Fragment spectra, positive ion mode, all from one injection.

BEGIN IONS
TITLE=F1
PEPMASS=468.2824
70.065 100 C4H8N+
72.081 4
86.096 5 C5H12N+
153.102 5 C8H13N2O+
169.134 16 C9H17N2O+
183.077 5 C8H11N2O3+
183.149 27 C10H19N2O+
197.129 19 C10H17N2O2+
266.114 10 C12H16N3O4+
272.161 7 C12H22N3O4+
351.203 23 C17H27N4O4+
365.254 3
END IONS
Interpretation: Likely formula C22H37N5O6 ([M+H]+, ion C22H38N5O6+). Estimated probability 0.77. Eluted at 3.4 min.

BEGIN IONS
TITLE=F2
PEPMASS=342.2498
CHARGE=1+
70.065 14
72.081 3
86.097 5
87.045 4 C4H7O2+
89.060 100 C4H9O2+
120.082 6
133.087 44
177.114 5
195.124 8
297.194 6
END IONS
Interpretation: Likely formula C15H32O7 ([M+NH4]+, ion C15H36NO7+). Estimated probability 0.78. Eluted at 3.2 min.
Possible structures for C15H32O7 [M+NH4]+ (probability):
  CC(C)OCCOCCOCCOCCOCCOCCO: 0.14
  CCCOCCOCCOCCOCCOCCOCCO: 0.05
  not listed: 0.81

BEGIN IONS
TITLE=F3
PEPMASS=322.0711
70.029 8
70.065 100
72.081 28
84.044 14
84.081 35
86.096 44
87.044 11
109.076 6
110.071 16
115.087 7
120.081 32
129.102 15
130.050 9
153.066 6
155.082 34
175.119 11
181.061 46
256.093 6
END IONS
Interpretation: Ranked ion formulas (unconfirmed): C10H16N3O7S+ 0.74. The first would be C10H15N3O7S as [M+H]+. Assuming C10H16N3O7S+: main product ions: 256.093 C10H14N3O5+, 181.061 C8H9N2O3+, 155.082 C7H11N2O2+, 153.066 C7H9N2O2+, 130.050 C5H8NO3+, 129.102 C6H13N2O+, 120.081 C8H10N+, 115.087 C5H11N2O+, 110.071 C5H8N3+, 109.076 C6H9N2+, 87.044 C4H7O2+, 86.096 C5H12N+, 84.081 C5H10N+, 84.044 C4H6NO+, 72.081 C4H10N+, 70.065 C4H8N+, 70.029 C3H4NO+. Eluted at 3.2 min.

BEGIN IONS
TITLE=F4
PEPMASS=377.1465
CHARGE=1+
69.033 16 C4H5O+
70.065 41 C4H8N+
71.049 4 C4H7O+
72.080 15 C4H10N+
74.060 5 C3H8NO+
75.044 4
81.033 4 C5H5O+
84.044 5 C4H6NO+
84.081 13 C5H10N+
86.096 17 C5H12N+
99.044 8 C5H7O2+
110.071 7 C5H8N3+
120.080 7 C8H10N+
129.102 10 C6H13N2O+
172.087 11 C10H10N3+
216.077 5 C11H10N3O2+
243.088 100 C12H11N4O2+
377.147 19 C17H21N4O6+ precursor
END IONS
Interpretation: [M+H]+ of C17H20N4O6; best candidate, uncertain: Riboflavin, Cc1cc2nc3c(=O)[nH]c(=O)nc-3n(CC(O)C(O)C(O)CO)c2cc1C. Class: Pteridines and derivatives. Estimated probability 0.70. Eluted at 3.3 min.
Possible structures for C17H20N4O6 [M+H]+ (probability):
  Riboflavin, Cc1cc2nc3c(=O)[nH]c(=O)nc-3n(CC(O)C(O)C(O)CO)c2cc1C: 0.70
  Cc1cc2nc(-c3nnco3)c(=O)n(CC(O)C(O)C(O)CO)c2cc1C: 0.08
  Cc1cccc2c1nc1c(=O)n(C)c(=O)nc-1n2CC(O)C(O)C(O)CO: 0.07
  Cc1cc2nc3[nH]c(=O)n(CC(O)C(O)C(O)CO)c(=O)c3nc2cc1C: 0.06
  not listed: 0.09

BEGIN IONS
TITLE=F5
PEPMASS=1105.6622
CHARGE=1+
147.076 4
155.082 4
171.076 5 C7H11N2O3+
226.119 4 C10H16N3O3+
229.154 5 C11H21N2O3+
244.129 41 C10H18N3O4+
245.112 4
553.335 38
615.366 5
619.342 6
620.347 7
651.207 5 C19H31N12O14+
658.389 6
659.392 7
676.357 5
677.367 7
720.391 58
721.393 100
END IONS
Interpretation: Ion formula C52H89N12O14+; adduct and structure open. A better scan would help confirm this. Estimated probability 0.93. Eluted at 3.3 min.
Possible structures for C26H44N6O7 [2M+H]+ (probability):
  CC(C)CC(N)C(=O)N1CCCC1C(=O)NC(C(=O)N1CCCC1C(=O)NC(CCC(N)=O)C(=O)O)C(C)C: 0.29
  CCC(C)C(N)C(=O)N1CCCC1C(=O)NC(C(=O)N1CCCC1C(=O)NC(CCC(N)=O)C(=O)O)C(C)C (in silico): 0.05
  not listed: 0.66

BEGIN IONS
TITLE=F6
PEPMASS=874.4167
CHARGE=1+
217.082 13 C8H13N2O5+
230.114 100 C9H16N3O4+
241.082 14 C10H13N2O5+
259.092 27 C10H15N2O6+
286.104 33
304.114 15
329.182 27
346.125 18
372.176 13
415.147 21
433.157 69
518.245 17
528.228 20
532.224 19
546.240 67
627.297 24
645.307 77
874.416 22 C36H60N9O16+ precursor
END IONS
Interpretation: Ion formula probably C36H60N9O16+. Estimated probability 0.77. Eluted at 3.1 min.

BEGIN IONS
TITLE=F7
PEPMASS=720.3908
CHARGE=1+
372.127 35
375.244 49 C25H31N2O+
390.138 10
432.268 24
444.267 11
476.294 51
477.171 34 C18H26N6NaO8+
478.273 16
504.288 18 C21H43N3NaO9+
522.300 29
557.317 8
575.328 64
614.376 82
619.355 100
632.357 17 C25H51N7NaO10+ (C7H4 lost)
658.401 91
676.378 49 C31H53N6NaO9+•
702.394 22
END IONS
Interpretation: Likely formula C32H55N7O10 ([M+Na]+, ion C32H55N7NaO10+). Class: Polypeptides. A better scan would help confirm this. Estimated probability 0.87. Eluted at 3.3 min.

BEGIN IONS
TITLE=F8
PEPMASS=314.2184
59.049 6 C3H7O+
70.065 100
72.081 10
84.044 9
84.081 6
86.096 19
87.044 4
89.060 65 C4H9O2+
98.060 7
110.071 4
120.081 4
129.103 3
133.086 27
203.083 4
217.119 21
END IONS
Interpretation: Ion formula probably C13H32NO7+. A better scan would help confirm this. Estimated probability 0.84. Eluted at 3.2 min.

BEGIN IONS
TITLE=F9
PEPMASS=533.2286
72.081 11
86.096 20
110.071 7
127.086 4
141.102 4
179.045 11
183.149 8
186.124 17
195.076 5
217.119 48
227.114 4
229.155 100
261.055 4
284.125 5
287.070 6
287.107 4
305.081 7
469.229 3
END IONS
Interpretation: Ranked ion formulas (unconfirmed): C22H37N4O9S+ 0.12. Low-mass fragments fit 110.071 C5H8N3+, 86.096 C5H12N+, 72.081 C4H10N+. Commonly read as 86.096 (leucine or isoleucine immonium), though other structures fit. Eluted at 3.3 min.

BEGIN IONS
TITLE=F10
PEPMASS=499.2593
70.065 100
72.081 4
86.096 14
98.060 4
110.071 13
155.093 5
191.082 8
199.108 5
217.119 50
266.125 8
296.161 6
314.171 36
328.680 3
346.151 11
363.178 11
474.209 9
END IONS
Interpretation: Ranked ion formulas (unconfirmed): C23H39N4O6S+ 0.09. Low-mass fragments fit 155.093 C6H11N4O+, 110.071 C5H8N3+, 86.096 C5H12N+, 70.065 C4H8N+. Commonly read as 70.065 (proline immonium), though other structures fit. Eluted at 3.3 min.

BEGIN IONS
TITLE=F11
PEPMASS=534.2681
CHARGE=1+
71.068 8
72.081 9 C4H10N+
86.096 20 C5H12N+
110.071 100 C5H8N3+
129.102 5 C6H13N2O+
167.081 6 C8H11N2O2+
167.093 10 C7H11N4O+
195.076 6 C9H11N2O3+
209.103 8 C9H13N4O2+
217.118 12 C9H17N2O4+
218.122 8
227.114 35 C9H15N4O3+
229.155 23 C11H21N2O3+
230.158 17
306.121 9 C13H16N5O4+
387.238 6
417.226 8 C20H29N6O4+
445.220 6 C21H29N6O5+ (C3H7NO2 lost)
END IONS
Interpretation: Likely formula C24H35N7O7 ([M+H]+, ion C24H36N7O7+). Class: Polypeptides. A better scan would help confirm this. Estimated probability 0.87. Eluted at 3.4 min.

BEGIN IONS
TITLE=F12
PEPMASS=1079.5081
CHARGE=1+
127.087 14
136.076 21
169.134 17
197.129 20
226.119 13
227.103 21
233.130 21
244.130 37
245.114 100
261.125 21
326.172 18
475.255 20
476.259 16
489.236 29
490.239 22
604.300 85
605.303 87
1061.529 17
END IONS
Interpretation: Low-mass fragments fit 169.134 C9H17N2O+, 136.076 C8H10NO+, 127.087 C6H11N2O+. Commonly read as 136.076 (tyrosine immonium), though other structures fit. Eluted at 3.2 min.

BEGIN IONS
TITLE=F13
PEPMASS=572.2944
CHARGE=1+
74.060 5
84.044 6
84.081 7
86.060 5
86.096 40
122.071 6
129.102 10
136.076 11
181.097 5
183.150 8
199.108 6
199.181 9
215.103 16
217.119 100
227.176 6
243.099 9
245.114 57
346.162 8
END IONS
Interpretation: Low-mass fragments fit 136.076 C8H10NO+, 129.102 C6H13N2O+, 122.071 C6H8N3+, 86.096 C5H12N+, 86.060 C4H8NO+, 84.081 C5H10N+, 84.044 C4H6NO+, 74.060 C3H8NO+. Commonly read as 86.096 (leucine or isoleucine immonium), though other structures fit. Eluted at 3.2 min.

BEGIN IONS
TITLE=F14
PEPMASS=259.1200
70.065 3
81.045 100 C4H5N2+
84.081 5 C5H10N+
120.045 3
120.081 6 C8H10N+
122.071 55 C6H8N3+
123.079 5
130.065 21 C9H8N+
140.082 3
143.073 12 C10H9N+•
145.076 6 C9H9N2+
178.042 6
180.039 6
259.120 6 C13H15N4O2+ precursor
END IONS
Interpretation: Likely formula C13H14N4O2 ([M+H]+, ion C13H15N4O2+). Estimated probability 0.73. Eluted at 3.4 min.
Possible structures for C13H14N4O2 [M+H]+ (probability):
  Cc1ncc(CNc2ccc(C(=O)O)cc2)c(N)n1 (in silico): 0.15
  not listed: 0.85

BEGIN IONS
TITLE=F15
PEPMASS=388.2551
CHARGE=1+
70.065 98
71.068 29
72.081 16
84.044 5
84.081 10
86.096 15
87.044 5 C4H7O2+
89.060 100 C4H9O2+
127.086 12
128.090 9
129.102 12
133.086 46
152.071 7 C8H10NO2+
177.112 7 C8H17O4+
215.139 14
216.143 25
217.145 28
218.147 24
END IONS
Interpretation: Ion formula probably C16H38NO9+. Estimated probability 0.62. Eluted at 3.3 min.

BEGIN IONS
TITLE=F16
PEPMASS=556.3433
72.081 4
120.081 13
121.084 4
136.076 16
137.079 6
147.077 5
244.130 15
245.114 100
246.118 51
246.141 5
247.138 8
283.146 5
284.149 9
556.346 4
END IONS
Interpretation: Low-mass fragments fit 147.077 C5H11N2O3+, 136.076 C8H10NO+, 120.081 C8H10N+. Commonly read as 136.076 (tyrosine immonium), though other structures fit. Eluted at 3.3 min.

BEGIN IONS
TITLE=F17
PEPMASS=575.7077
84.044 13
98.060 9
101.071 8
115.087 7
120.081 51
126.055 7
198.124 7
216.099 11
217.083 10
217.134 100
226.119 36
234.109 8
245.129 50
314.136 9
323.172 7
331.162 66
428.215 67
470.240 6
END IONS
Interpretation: Low-mass fragments fit 126.055 C6H8NO2+, 120.081 C8H10N+, 115.087 C5H11N2O+, 101.071 C4H9N2O+, 98.060 C5H8NO+, 84.044 C4H6NO+. Commonly read as 120.081 (phenylalanine immonium), though other structures fit. Eluted at 3.1 min.

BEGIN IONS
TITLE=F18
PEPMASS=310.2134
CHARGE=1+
70.065 100 C4H8N+
72.081 25 C4H10N+
84.045 15 C4H6NO+
84.081 20 C5H10N+
86.097 15 C5H12N+
120.082 17 C8H10N+
121.085 11
137.072 11
138.129 8 C9H16N+
139.124 8
151.125 8
165.140 29
167.120 13
167.156 37
184.135 11
211.146 31
264.210 9
310.216 43 C16H28N3O3+ precursor
END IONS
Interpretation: Ion formula probably C16H28N3O3+. A better scan would help confirm this. Estimated probability 0.69. Eluted at 3.4 min.

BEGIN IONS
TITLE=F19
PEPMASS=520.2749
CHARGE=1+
70.065 100 C4H8N+
72.081 17 C4H10N+
84.044 11 C4H6NO+
84.081 31 C5H10N+
86.096 43 C5H12N+
110.071 16 C5H8N3+
122.071 18 C6H8N3+
129.102 28 C6H13N2O+
167.093 25 C7H11N4O+
213.124 13 C10H17N2O3+
310.178 20
334.175 26 C17H24N3O4+
373.187 13 C19H25N4O4+
381.177 15 C17H25N4O6+
387.239 86
415.235 12 C22H31N4O4+
433.244 28 C22H33N4O5+ (C3H5NO2 lost)
520.276 79 C25H38N5O7+ precursor
END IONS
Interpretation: Likely formula C25H37N5O7 ([M+H]+, ion C25H38N5O7+). A better scan would help confirm this. Estimated probability 0.71. Eluted at 3.2 min.

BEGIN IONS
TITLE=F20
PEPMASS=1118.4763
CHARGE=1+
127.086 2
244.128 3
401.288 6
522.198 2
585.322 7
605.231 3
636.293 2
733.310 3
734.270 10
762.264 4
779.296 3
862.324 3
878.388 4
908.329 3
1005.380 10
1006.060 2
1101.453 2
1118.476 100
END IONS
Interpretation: Unassigned. Eluted at 3.1 min.

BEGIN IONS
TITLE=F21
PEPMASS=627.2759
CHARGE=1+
84.080 12 C5H10N+
86.096 82 C5H12N+
129.102 12 C6H13N2O+
169.133 12
173.128 59 C8H17N2O2+
197.129 13 C10H17N2O2+
199.071 28
201.123 19 C9H17N2O3+
216.098 29 C8H14N3O4+
217.118 28
227.066 15 C9H11N2O5+
244.093 45 C9H14N3O5+
244.129 15 C10H18N3O4+
312.192 12
314.171 21 C14H24N3O5+
329.182 100
427.159 13
529.298 24 C23H41N6O8+ (H3PO4 lost)
END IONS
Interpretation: Ion formula probably C23H44N6O12P+. A better scan would help confirm this. Estimated probability 0.72. Eluted at 3.3 min.

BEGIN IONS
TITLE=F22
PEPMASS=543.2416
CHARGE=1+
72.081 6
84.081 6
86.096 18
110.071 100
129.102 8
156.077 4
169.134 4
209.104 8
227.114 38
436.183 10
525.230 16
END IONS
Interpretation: Ranked ion formulas (unconfirmed): C22H35N6O10+ 0.28. Mass differences fit H2O to 525.230. Low-mass fragments fit 129.102 C6H13N2O+, 110.071 C5H8N3+, 86.096 C5H12N+, 84.081 C5H10N+, 72.081 C4H10N+. Commonly read as 110.071 (histidine immonium), 86.096 (leucine or isoleucine immonium), though other structures fit. Eluted at 3.1 min.

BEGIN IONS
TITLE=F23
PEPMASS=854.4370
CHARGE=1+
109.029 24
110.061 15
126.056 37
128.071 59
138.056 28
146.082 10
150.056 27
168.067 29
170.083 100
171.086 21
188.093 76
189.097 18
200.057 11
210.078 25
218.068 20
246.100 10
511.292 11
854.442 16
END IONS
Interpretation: Low-mass fragments fit 110.061 C6H8NO+, 109.029 C6H5O2+. Eluted at 3.2 min.

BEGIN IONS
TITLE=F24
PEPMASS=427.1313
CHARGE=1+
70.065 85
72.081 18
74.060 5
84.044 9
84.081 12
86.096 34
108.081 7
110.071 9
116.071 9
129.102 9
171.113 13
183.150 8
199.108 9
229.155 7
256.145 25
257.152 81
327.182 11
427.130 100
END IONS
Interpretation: Low-mass fragments fit 171.113 C8H15N2O2+, 116.071 C5H10NO2+, 110.071 C5H8N3+, 108.081 C7H10N+, 86.096 C5H12N+, 84.081 C5H10N+, 84.044 C4H6NO+, 74.060 C3H8NO+, 72.081 C4H10N+, 70.065 C4H8N+. Commonly read as 86.096 (leucine or isoleucine immonium), 70.065 (proline immonium), though other structures fit. Eluted at 3.4 min.

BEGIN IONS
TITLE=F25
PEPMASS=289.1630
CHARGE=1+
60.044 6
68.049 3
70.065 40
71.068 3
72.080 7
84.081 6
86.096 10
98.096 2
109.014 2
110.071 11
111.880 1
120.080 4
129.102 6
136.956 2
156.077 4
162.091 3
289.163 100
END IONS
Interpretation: Ranked ion formulas (unconfirmed): C10H21N6O4+ 0.39. Low-mass fragments fit 156.077 C6H10N3O2+, 120.080 C8H10N+, 110.071 C5H8N3+, 86.096 C5H12N+, 84.081 C5H10N+, 72.080 C4H10N+, 70.065 C4H8N+, 68.049 C4H6N+, 60.044 C2H6NO+. Commonly read as 110.071 (histidine immonium), 86.096 (leucine or isoleucine immonium), 84.081 (lysine or pipecolate immonium), though other structures fit. Eluted at 3.4 min.

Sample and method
Species: Escherichia coli
Mass spectrometer: Orbitrap ID-X
Run details: extract: XAD resin; method: Orbitrap ID-X LC-MS/MS
Study: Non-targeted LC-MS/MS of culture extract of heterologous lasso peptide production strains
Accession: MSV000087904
